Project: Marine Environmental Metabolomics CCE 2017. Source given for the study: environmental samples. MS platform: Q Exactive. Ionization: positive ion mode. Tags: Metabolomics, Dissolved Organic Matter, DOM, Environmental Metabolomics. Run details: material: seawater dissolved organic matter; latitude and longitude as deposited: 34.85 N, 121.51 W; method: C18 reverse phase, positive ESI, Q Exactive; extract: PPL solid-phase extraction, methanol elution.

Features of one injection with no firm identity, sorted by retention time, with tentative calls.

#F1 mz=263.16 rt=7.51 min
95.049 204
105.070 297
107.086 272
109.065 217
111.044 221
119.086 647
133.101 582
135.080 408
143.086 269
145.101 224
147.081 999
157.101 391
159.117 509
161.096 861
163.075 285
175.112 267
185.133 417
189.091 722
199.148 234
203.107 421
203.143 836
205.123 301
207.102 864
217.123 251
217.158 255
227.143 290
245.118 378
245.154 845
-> Low-mass fragments fit 111.044 C6H7O2+, 109.065 C7H9O+, 107.086 C8H11+, 95.049 C6H7O+. No confident formula. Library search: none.

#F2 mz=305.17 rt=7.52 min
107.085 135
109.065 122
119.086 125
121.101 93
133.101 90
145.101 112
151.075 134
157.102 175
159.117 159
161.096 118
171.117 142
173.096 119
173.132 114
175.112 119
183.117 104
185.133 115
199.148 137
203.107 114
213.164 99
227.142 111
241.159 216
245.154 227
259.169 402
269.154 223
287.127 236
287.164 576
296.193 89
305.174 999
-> Reads as calcium adduct ion (CaC13H31NO2S+). Confidence 0.53.

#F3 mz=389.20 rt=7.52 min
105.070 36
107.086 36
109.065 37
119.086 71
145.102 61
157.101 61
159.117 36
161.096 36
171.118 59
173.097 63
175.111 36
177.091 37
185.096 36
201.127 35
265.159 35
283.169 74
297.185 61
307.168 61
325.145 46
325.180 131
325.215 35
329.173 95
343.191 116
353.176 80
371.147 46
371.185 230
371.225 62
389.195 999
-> Low-mass fragments fit 159.117 C12H15+, 119.086 C9H11+, 109.065 C7H9O+, 107.086 C8H11+, 105.070 C8H9+. No confident formula. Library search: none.

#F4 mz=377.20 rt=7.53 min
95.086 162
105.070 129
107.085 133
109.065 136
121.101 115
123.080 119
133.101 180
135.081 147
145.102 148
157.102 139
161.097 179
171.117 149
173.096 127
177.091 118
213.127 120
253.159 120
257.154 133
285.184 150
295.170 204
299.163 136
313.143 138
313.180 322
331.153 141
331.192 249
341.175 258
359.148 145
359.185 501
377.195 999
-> Reads as calcium adduct ion (CaC17H36NO3Cl+). Confidence 0.52.

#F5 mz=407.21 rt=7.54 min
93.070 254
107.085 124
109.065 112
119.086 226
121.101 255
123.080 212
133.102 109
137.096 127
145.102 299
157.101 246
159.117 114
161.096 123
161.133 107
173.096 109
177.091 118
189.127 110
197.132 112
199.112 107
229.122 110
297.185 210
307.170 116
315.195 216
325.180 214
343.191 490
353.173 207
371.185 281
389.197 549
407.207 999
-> Low-mass fragments fit 161.133 C12H17+, 159.117 C12H15+, 137.096 C9H13O+, 133.102 C10H13+, 123.080 C8H11O+, 121.101 C9H13+, 119.086 C9H11+, 109.065 C7H9O+, 107.085 C8H11+, 93.070 C7H9+. No confident formula. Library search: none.

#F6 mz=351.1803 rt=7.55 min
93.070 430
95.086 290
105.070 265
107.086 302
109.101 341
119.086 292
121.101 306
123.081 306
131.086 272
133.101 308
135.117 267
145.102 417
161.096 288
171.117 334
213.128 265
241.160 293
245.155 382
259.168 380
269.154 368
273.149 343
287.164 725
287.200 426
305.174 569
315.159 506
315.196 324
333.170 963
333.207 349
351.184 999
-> Low-mass fragments fit 171.117 C13H15+, 135.117 C10H15+, 133.101 C10H13+, 131.086 C10H11+, 123.081 C8H11O+, 121.101 C9H13+, 119.086 C9H11+, 109.101 C8H13+, 107.086 C8H11+, 105.070 C8H9+, 95.086 C7H11+, 93.070 C7H9+. No confident formula. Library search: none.

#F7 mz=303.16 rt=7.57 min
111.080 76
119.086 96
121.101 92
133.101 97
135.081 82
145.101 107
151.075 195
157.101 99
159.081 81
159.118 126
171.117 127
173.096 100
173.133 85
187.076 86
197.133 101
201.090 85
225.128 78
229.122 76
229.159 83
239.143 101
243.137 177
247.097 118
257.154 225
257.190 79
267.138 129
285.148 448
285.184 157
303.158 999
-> Low-mass fragments fit 173.133 C13H17+, 171.117 C13H15+, 159.118 C12H15+, 135.081 C9H11O+, 133.101 C10H13+, 121.101 C9H13+, 119.086 C9H11+, 111.080 C7H11O+. No confident formula. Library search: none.

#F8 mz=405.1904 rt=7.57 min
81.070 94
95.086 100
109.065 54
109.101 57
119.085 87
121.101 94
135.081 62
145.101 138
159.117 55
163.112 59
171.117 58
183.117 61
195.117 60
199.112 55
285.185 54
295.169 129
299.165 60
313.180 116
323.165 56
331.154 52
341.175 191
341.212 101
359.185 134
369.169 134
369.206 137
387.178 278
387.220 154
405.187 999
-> Low-mass fragments fit 171.117 C13H15+, 163.112 C11H15O+, 159.117 C12H15+, 135.081 C9H11O+, 121.101 C9H13+, 119.085 C9H11+, 109.101 C8H13+, 109.065 C7H9O+, 95.086 C7H11+, 81.070 C6H9+. No confident formula. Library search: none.

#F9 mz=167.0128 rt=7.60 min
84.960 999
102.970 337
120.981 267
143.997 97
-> Reads as inorganic or metal-containing ion. Confidence 0.80.

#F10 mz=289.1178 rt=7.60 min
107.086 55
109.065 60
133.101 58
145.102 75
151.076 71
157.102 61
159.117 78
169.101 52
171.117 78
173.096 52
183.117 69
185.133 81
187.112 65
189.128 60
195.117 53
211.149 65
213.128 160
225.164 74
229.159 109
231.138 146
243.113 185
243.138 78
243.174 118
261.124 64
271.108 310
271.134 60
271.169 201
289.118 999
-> Low-mass fragments fit 171.117 C13H15+, 159.117 C12H15+, 151.076 C9H11O2+, 133.101 C10H13+, 109.065 C7H9O+, 107.086 C8H11+. No confident formula. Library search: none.

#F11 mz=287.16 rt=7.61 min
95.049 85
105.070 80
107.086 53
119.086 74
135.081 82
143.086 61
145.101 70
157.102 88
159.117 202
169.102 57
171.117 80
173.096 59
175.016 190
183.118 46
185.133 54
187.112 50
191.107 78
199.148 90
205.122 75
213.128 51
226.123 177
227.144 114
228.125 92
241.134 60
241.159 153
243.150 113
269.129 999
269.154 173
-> Low-mass fragments fit 171.117 C13H15+, 169.102 C13H13+, 159.117 C12H15+, 135.081 C9H11O+, 119.086 C9H11+, 107.086 C8H11+, 105.070 C8H9+, 95.049 C6H7O+. No confident formula. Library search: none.

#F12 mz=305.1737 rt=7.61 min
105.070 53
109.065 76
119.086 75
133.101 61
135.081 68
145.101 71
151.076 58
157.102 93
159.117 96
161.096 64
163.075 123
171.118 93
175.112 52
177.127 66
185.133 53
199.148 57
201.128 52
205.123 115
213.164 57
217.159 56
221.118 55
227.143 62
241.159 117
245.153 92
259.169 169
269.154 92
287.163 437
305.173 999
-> Low-mass fragments fit 171.118 C13H15+, 159.117 C12H15+, 135.081 C9H11O+, 133.101 C10H13+, 119.086 C9H11+, 109.065 C7H9O+, 105.070 C8H9+. No confident formula. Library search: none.

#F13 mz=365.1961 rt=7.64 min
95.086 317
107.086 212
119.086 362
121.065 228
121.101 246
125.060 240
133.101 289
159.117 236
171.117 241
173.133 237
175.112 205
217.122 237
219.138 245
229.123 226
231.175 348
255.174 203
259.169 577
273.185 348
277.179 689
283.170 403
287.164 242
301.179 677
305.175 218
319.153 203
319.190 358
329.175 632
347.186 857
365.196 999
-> Low-mass fragments fit 173.133 C13H17+, 171.117 C13H15+, 159.117 C12H15+, 133.101 C10H13+, 125.060 C7H9O2+, 121.101 C9H13+, 121.065 C8H9O+, 119.086 C9H11+, 107.086 C8H11+, 95.086 C7H11+. No confident formula. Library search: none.

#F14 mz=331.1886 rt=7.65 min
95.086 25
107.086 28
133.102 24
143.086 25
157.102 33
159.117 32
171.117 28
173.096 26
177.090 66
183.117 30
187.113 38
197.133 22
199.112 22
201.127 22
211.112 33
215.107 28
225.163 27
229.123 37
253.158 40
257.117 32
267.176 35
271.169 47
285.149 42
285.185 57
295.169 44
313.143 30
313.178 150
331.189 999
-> Low-mass fragments fit 171.117 C13H15+, 159.117 C12H15+, 133.102 C10H13+, 107.086 C8H11+, 95.086 C7H11+. No confident formula. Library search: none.

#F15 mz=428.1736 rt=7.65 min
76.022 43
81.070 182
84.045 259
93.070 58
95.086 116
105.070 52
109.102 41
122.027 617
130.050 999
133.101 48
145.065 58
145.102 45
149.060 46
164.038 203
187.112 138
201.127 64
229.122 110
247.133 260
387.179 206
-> Low-mass fragments fit 130.050 C5H8NO3+, 105.070 C8H9+, 95.086 C7H11+, 93.070 C7H9+, 84.045 C4H6NO+, 81.070 C6H9+. No confident formula. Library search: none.

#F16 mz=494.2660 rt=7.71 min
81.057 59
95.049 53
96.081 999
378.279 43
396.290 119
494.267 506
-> Low-mass fragments fit 96.081 C6H10N+, 95.049 C6H7O+. No confident formula. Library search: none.

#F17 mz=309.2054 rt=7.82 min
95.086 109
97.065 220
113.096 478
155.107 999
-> Possibly a dimer of the ion at 155.107. Low-mass fragments fit 155.107 C9H15O2+, 113.096 C7H13O+, 97.065 C6H9O+, 95.086 C7H11+. No confident formula. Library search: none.

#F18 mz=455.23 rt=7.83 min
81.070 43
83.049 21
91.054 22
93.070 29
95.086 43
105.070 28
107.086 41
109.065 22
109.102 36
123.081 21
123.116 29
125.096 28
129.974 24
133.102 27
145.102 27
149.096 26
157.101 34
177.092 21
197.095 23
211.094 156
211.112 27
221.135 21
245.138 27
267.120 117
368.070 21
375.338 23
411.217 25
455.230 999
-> Low-mass fragments fit 149.096 C10H13O+, 133.102 C10H13+, 125.096 C8H13O+, 123.116 C9H15+, 123.081 C8H11O+, 109.102 C8H13+, 109.065 C7H9O+, 107.086 C8H11+, 105.070 C8H9+, 95.086 C7H11+, 93.070 C7H9+, 91.054 C7H7+, 83.049 C5H7O+, 81.070 C6H9+. No confident formula. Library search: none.

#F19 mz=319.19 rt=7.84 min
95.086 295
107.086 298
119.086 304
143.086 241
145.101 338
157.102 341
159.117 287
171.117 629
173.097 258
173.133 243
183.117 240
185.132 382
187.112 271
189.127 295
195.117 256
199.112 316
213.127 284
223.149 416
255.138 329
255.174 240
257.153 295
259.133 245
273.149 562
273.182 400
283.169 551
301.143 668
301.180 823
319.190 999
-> Low-mass fragments fit 173.133 C13H17+, 171.117 C13H15+, 159.117 C12H15+, 143.086 C11H11+, 119.086 C9H11+, 107.086 C8H11+, 95.086 C7H11+. No confident formula. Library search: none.
